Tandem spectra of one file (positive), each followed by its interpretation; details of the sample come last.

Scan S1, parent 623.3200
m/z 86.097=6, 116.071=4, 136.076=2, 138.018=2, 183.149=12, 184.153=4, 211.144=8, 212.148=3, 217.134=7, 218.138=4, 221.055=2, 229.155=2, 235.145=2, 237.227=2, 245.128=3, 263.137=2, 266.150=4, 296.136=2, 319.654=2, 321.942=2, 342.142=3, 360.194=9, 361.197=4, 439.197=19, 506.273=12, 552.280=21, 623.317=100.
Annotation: Small ions: 136.076 C8H10NO+, 116.071 C5H10NO2+, 86.097 C5H12N+. Commonly read as 86.097 (leucine or isoleucine immonium), though other structures fit. tR 2.7 min.

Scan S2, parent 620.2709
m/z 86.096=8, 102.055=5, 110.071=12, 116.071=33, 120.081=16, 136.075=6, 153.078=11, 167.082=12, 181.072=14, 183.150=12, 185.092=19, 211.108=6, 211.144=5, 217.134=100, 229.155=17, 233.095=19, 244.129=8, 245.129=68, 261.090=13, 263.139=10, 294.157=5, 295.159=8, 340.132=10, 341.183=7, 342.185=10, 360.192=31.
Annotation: Ion C29H42N5O8S+, likely [M+H]+ of C29H41N5O8S; structure open. tR 2.7 min.
Candidates for C29H41N5O8S [M+H]+, with the chance of each: CSCCC(NC(=O)C(N)CCC(=O)O)C(=O)N1CCCC1C(=O)NC(Cc1ccccc1)C(=O)N1CCCC1C(=O)O (in silico), p=0.21; not listed, p=0.79
Peak formulas, by exact mass: 295.159: C14H23N4OS+; 294.157: C13H20N5O3+; 263.139: C14H19N2O3+; 245.129: C14H17N2O2+; 244.129: C10H18N3O4+; 229.155: C11H21N2O3+; 217.134: C13H17N2O+; 211.144: C11H19N2O2+; 211.108: C10H15N2O3+; 185.092: C8H13N2O3+; 183.150: C10H19N2O+; 181.072: C7H9N4O2+; 167.082: C8H11N2O2+; 153.078: C6H9N4O+; 136.075: C8H10NO+; 120.081: C8H10N+; 116.071: C5H10NO2+; 110.071: C5H8N3+; 102.055: C4H8NO2+; 86.096: C5H12N+

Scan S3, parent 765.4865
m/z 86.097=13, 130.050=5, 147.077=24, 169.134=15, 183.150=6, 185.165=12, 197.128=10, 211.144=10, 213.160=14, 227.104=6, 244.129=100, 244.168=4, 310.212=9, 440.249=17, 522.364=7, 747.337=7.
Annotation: Ion formula probably C37H65N8O9+. tR 2.8 min.
Peak formulas, by exact mass: 244.129: C10H18N3O4+; 227.104: C11H11N6+; 213.160: C11H21N2O2+; 211.144: C11H19N2O2+; 197.128: C10H17N2O2+; 185.165: C10H21N2O+; 183.150: C10H19N2O+; 169.134: C9H17N2O+; 147.077: C5H11N2O3+; 130.050: C5H8NO3+; 86.097: C5H12N+

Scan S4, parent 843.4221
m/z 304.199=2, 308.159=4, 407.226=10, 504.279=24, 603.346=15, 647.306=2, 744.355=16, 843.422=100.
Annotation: Ion formula probably C38H60N8NaO12+. tR 2.8 min.
Candidates for C38H60N8O12 [M+Na]+, with the chance of each: CC(C)CC(NC(=O)C(NC(=O)C1CCCN1C(=O)C(CCC(=O)O)NC(=O)C1CCC(=O)N1)C(C)C)C(=O)NCC(=O)N1CCCC1C(=O)NC(C(=O)O)C(C)C (in silico), p=0.10; not listed, p=0.90

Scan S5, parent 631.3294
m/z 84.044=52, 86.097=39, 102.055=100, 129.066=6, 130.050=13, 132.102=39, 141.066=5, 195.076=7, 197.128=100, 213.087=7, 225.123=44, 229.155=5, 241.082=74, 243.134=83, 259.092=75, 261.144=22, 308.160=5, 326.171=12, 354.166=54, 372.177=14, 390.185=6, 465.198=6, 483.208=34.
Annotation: Ion C27H47N6O11+, likely [M+NH4]+ of C27H43N5O11; structure open. tR 2.8 min.
Peak formulas, by exact mass: 483.208: C21H31N4O9+ (C6H16N2O2 lost); 372.177: C16H26N3O7+; 354.166: C16H24N3O6+; 326.171: C15H24N3O5+; 308.160: C15H22N3O4+; 261.144: C11H21N2O5+; 259.092: C10H15N2O6+; 243.134: C11H19N2O4+; 241.082: C10H13N2O5+; 229.155: C11H21N2O3+; 225.123: C11H17N2O3+; 213.087: C9H13N2O4+; 197.128: C10H17N2O2+; 195.076: C9H11N2O3+; 141.066: C6H9N2O2+; 132.102: C6H14NO2+; 130.050: C5H8NO3+; 129.066: C5H9N2O2+; 102.055: C4H8NO2+; 86.097: C5H12N+; 84.044: C4H6NO+

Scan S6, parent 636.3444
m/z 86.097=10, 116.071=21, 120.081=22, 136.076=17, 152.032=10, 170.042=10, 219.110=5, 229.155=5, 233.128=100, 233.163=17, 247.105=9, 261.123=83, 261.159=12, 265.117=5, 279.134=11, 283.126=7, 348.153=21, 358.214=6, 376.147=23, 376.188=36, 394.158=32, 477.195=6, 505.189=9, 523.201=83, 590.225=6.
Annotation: Small ions: 136.076 C8H10NO+, 120.081 C8H10N+, 116.071 C5H10NO2+, 86.097 C5H12N+. Commonly read as 136.076 (tyrosine immonium), 120.081 (phenylalanine immonium), though other structures fit. tR 2.8 min.

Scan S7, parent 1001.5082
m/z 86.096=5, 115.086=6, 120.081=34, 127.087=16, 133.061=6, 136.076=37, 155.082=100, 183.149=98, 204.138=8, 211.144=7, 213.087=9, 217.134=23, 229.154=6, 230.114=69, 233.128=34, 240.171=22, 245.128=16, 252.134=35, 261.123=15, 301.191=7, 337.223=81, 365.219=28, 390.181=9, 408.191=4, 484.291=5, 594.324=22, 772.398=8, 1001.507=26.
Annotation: Tentatively CCC(C)C(NC(=O)C1CCCN1C(=O)CNC(=O)C1CCCN1C(=O)C(Cc1ccccc1)NC(=O)C1CCCN1C(=O)C(N)Cc1ccc(O)cc1)C(=O)N1CCCC1C(=O)NC(CC(N)=O)C(=O)O or a related isomer (C50H68N10O12, [M+H]+). tR 2.8 min.
Candidates for C50H68N10O12 [M+H]+, with the chance of each: CCC(C)C(NC(=O)C1CCCN1C(=O)CNC(=O)C1CCCN1C(=O)C(Cc1ccccc1)NC(=O)C1CCCN1C(=O)C(N)Cc1ccc(O)cc1)C(=O)N1CCCC1C(=O)NC(CC(N)=O)C(=O)O, p=0.39; not listed, p=0.61
Peak formulas, by exact mass: 1001.507: C50H69N10O12+ (precursor); 390.181: C23H24N3O3+; 301.191: C18H25N2O2+; 261.123: C14H17N2O3+; 252.134: C12H18N3O3+; 245.128: C14H17N2O2+; 240.171: C12H22N3O2+; 233.128: C13H17N2O2+; 230.114: C9H16N3O4+; 217.134: C13H17N2O+; 213.087: C9H13N2O4+; 211.144: C11H19N2O2+; 204.138: C13H18NO+; 183.149: C10H19N2O+; 155.082: C7H11N2O2+; 136.076: C8H10NO+; 133.061: C4H9N2O3+; 127.087: C6H11N2O+; 120.081: C8H10N+; 115.086: C5H11N2O+; 86.096: C5H12N+

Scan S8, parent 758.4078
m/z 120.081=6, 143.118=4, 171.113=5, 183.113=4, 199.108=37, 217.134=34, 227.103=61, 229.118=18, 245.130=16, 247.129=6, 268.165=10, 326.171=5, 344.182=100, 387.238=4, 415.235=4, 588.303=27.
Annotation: Ion C37H56N7O10+, likely [M+H]+ of C37H55N7O10; structure open. Likely class: Carboxylic acids and derivatives. tR 2.8 min.
Candidates for C37H55N7O10 [M+H]+, with the chance of each: CC(NC(=O)C(N)C(C)C)C(=O)N1CCCC1C(=O)NC(Cc1ccccc1)C(=O)N1CCCC1C(=O)NC(CCC(=O)O)C(=O)NC(C(=O)O)C(C)C (in silico), p=0.22; not listed, p=0.78
Peak formulas, by exact mass: 588.303: C29H42N5O8+ (C8H14N2O2 lost); 415.235: C22H31N4O4+; 268.165: C13H22N3O3+; 247.129: C10H19N2O5+; 229.118: C10H17N2O4+; 227.103: C10H15N2O4+; 217.134: C13H17N2O+; 199.108: C9H15N2O3+; 183.113: C9H15N2O2+; 171.113: C8H15N2O2+; 143.118: C7H15N2O+; 120.081: C8H10N+

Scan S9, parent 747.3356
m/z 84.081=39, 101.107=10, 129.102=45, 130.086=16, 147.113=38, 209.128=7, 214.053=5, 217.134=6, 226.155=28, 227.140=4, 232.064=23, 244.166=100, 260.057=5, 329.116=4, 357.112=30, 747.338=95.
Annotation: Small ions: 147.113 C6H15N2O2+, 130.086 C6H12NO2+, 129.102 C6H13N2O+, 101.107 C5H13N2+, 84.081 C5H10N+. Commonly read as 84.081 (lysine or pipecolate immonium), though other structures fit. tR 2.8 min.

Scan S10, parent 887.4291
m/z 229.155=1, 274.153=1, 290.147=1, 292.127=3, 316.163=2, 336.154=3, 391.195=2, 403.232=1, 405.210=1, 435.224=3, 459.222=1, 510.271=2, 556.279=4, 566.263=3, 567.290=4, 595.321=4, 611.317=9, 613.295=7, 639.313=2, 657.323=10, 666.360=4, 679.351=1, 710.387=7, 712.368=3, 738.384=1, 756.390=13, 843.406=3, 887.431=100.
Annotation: Ion formula probably C42H63N8O11S+. This ion alone may not settle the call. tR 2.8 min.
Peak formulas, by exact mass: 887.431: C42H63N8O11S+ (precursor); 843.406: C40H59N8O10S+ (C2H4O lost); 336.154: C20H22N3S+; 229.155: C11H21N2O3+

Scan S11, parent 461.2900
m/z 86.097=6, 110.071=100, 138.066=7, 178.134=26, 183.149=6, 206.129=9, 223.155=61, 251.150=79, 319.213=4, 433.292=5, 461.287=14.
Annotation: Small ions: 138.066 C6H8N3O+, 110.071 C5H8N3+, 86.097 C5H12N+. Commonly read as 110.071 (histidine immonium), though other structures fit. tR 2.8 min.

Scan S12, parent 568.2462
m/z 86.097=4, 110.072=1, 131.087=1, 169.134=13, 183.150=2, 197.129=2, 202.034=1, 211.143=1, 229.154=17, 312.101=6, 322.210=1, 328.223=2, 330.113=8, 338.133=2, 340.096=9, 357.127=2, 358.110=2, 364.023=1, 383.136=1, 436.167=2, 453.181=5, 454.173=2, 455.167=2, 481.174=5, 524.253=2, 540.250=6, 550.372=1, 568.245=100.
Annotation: Precursor loses CO to 540.250. Small ions: 169.134 C9H17N2O+, 86.097 C5H12N+. Commonly read as 86.097 (leucine or isoleucine immonium), though other structures fit. tR 2.9 min.

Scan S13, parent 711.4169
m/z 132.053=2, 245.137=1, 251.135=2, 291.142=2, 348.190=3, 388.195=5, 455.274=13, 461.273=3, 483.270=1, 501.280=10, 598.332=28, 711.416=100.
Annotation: Ion C34H56N8NaO7+, likely [M+Na]+ of C34H56N8O7; structure open. tR 2.9 min.
Candidates for C34H56N8O7 [M+Na]+, with the chance of each: CC(C)CC(NC(=O)C1CCCN1C(=O)C(CC(C)C)NC(=O)C1CCCN1C(=O)C(CC(C)C)NC(=O)C(N)Cc1cnc[nH]1)C(=O)O, p=0.27; not listed, p=0.73
Peak formulas, by exact mass: 711.416: C34H56N8NaO7+ (precursor); 132.053: C5H7N3Na+

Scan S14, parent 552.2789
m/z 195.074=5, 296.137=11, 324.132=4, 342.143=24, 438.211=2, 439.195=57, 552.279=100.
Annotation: Tentatively CC(C)CC(NC(=O)C1CCCN1C(=O)C(Cc1ccccc1)NC(=O)C1CCCN1C(=O)CN)C(=O)O or a related isomer (C27H39N5O6, [M+Na]+). Likely class: Polypeptides. tR 2.9 min.
Candidates for C27H39N5O6 [M+Na]+, with the chance of each: CCC(C)C(NC(=O)C1CCCN1C(=O)C(Cc1ccccc1)NC(=O)C1CCCN1C(=O)CN)C(=O)O, p=0.30; CC(C)CC(NC(=O)C1CCCN1C(=O)C(Cc1ccccc1)NC(=O)C1CCCN1C(=O)CN)C(=O)O, p=0.19; not listed, p=0.51
Peak formulas, by exact mass: 552.279: C27H39N5NaO6+ (precursor); 439.195: C21H28N4NaO5+ (C6H11NO lost); 438.211: C21H29N5NaO4+ (C6H10O2 lost); 342.143: C16H21N3NaO4+; 324.132: C16H19N3NaO3+; 195.074: C7H12N2NaO3+

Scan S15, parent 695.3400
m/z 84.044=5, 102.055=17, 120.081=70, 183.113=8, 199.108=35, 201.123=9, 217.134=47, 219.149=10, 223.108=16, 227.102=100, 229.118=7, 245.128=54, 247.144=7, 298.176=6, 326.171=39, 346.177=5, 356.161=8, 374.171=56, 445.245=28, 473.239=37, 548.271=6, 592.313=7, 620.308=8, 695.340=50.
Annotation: Ion C35H47N6O9+, likely [M+H]+ of C35H46N6O9; structure open. Likely class: Polypeptides. This scan alone may not settle the call. tR 2.9 min.
Candidates for C35H46N6O9 [M+H]+, with the chance of each: CC(C)C(NC(=O)C(CCC(=O)O)NC(=O)C1CCCN1C(=O)C(N)Cc1ccccc1)C(=O)NC(Cc1ccccc1)C(=O)NCC(=O)O (in silico), p=0.17; not listed, p=0.83
Peak formulas, by exact mass: 695.340: C35H47N6O9+ (precursor); 620.308: C33H42N5O7+ (C2H5NO2 lost); 592.313: C32H42N5O6+ (C3H5NO3 lost); 548.271: C26H38N5O8+ (C9H9NO lost); 473.239: C24H33N4O6+; 374.171: C19H24N3O5+; 356.161: C19H22N3O4+; 346.177: C18H24N3O4+; 326.171: C15H24N3O5+; 298.176: C14H24N3O4+; 247.144: C14H19N2O2+; 245.128: C14H17N2O2+; 229.118: C10H17N2O4+; 227.102: C10H15N2O4+; 223.108: C11H15N2O3+; 219.149: C13H19N2O+; 217.134: C13H17N2O+; 201.123: C9H17N2O3+; 199.108: C9H15N2O3+; 183.113: C9H15N2O2+; 120.081: C8H10N+; 102.055: C4H8NO2+; 84.044: C4H6NO+

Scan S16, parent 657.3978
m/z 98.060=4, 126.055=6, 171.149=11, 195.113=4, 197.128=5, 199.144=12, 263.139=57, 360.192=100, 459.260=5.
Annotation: [M+H]+ of C34H52N6O7; probably CC(C)C(N)C(=O)NC(C(=O)NC(C(=O)N1CCCC1C(=O)N1CCCC1C(=O)NC(Cc1ccccc1)C(=O)O)C(C)C)C(C)C or a near isomer. Likely class: Polypeptides. tR 2.9 min.
Candidates for C34H52N6O7 [M+H]+, with the chance of each: CC(C)C(N)C(=O)NC(C(=O)NC(C(=O)N1CCCC1C(=O)N1CCCC1C(=O)NC(Cc1ccccc1)C(=O)O)C(C)C)C(C)C, p=0.72; not listed, p=0.28
Peak formulas, by exact mass: 459.260: C24H35N4O5+ (C10H18N2O2 lost); 360.192: C19H26N3O4+; 263.139: C14H19N2O3+; 199.144: C10H19N2O2+; 197.128: C10H17N2O2+; 195.113: C10H15N2O2+; 171.149: C9H19N2O+; 126.055: C6H8NO2+; 98.060: C5H8NO+

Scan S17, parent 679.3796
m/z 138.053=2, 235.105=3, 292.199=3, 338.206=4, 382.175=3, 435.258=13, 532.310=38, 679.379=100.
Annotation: [M+Na]+ of C34H52N6O7; probably CC(C)C(N)C(=O)NC(C(=O)NC(C(=O)N1CCCC1C(=O)N1CCCC1C(=O)NC(Cc1ccccc1)C(=O)O)C(C)C)C(C)C or a near isomer. tR 2.9 min.
Candidates for C34H52N6O7 [M+Na]+, with the chance of each: CC(C)C(N)C(=O)NC(C(=O)NC(C(=O)N1CCCC1C(=O)N1CCCC1C(=O)NC(Cc1ccccc1)C(=O)O)C(C)C)C(C)C, p=0.76; not listed, p=0.24
Peak formulas, by exact mass: 679.379: C34H52N6NaO7+ (precursor); 532.310: C25H43N5NaO6+ (C9H9NO lost); 138.053: C5H9NNaO2+

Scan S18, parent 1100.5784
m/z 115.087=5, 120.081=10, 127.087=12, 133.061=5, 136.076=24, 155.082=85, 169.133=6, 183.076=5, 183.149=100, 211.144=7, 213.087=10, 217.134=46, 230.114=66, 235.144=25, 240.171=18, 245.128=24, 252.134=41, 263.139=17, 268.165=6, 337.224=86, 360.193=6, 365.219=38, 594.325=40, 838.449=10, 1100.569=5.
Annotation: Tentatively CCC(C)C(NC(=O)C1CCCN1C(=O)CNC(=O)C1CCCN1C(=O)C(Cc1ccccc1)NC(=O)C1CCCN1C(=O)C(Cc1ccc(O)cc1)NC(=O)C(N)C(C)C)C(=O)N1CCCC1C(=O)NC(CC(N)=O)C(=O)O or a related isomer (C55H77N11O13, [M+H]+). tR 2.9 min.
Candidates for C55H77N11O13 [M+H]+, with the chance of each: CCC(C)C(NC(=O)C1CCCN1C(=O)CNC(=O)C1CCCN1C(=O)C(Cc1ccccc1)NC(=O)C1CCCN1C(=O)C(Cc1ccc(O)cc1)NC(=O)C(N)C(C)C)C(=O)N1CCCC1C(=O)NC(CC(N)=O)C(=O)O, p=0.20; not listed, p=0.80
Peak formulas, by exact mass: 1100.569: C55H78N11O13+ (precursor); 268.165: C13H22N3O3+; 263.139: C14H19N2O3+; 252.134: C12H18N3O3+; 245.128: C14H17N2O2+; 240.171: C12H22N3O2+; 235.144: C13H19N2O2+; 230.114: C9H16N3O4+; 217.134: C13H17N2O+; 213.087: C9H13N2O4+; 211.144: C11H19N2O2+; 183.149: C10H19N2O+; 183.076: C8H11N2O3+; 169.133: C9H17N2O+; 155.082: C7H11N2O2+; 136.076: C8H10NO+; 133.061: C4H9N2O3+; 127.087: C6H11N2O+; 120.081: C8H10N+; 115.087: C5H11N2O+

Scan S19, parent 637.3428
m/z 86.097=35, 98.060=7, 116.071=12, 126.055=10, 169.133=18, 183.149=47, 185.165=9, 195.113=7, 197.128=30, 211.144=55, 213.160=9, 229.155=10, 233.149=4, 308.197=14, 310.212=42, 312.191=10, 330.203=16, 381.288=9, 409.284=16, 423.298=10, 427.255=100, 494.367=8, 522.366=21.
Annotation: Ion formula probably C34H46N5O7+. What was isolated is the M+1 isotope of that ion. tR 3.0 min.

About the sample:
Sample origin: Pseudomonas chlororaphis
Acquired on: Q Exactive
Preparation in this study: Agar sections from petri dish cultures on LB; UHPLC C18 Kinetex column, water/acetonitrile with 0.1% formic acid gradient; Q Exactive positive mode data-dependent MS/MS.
Time: 96 h
Medium: LB agar
Genotype: wild type
Title: Pseud Bac timecourse 2
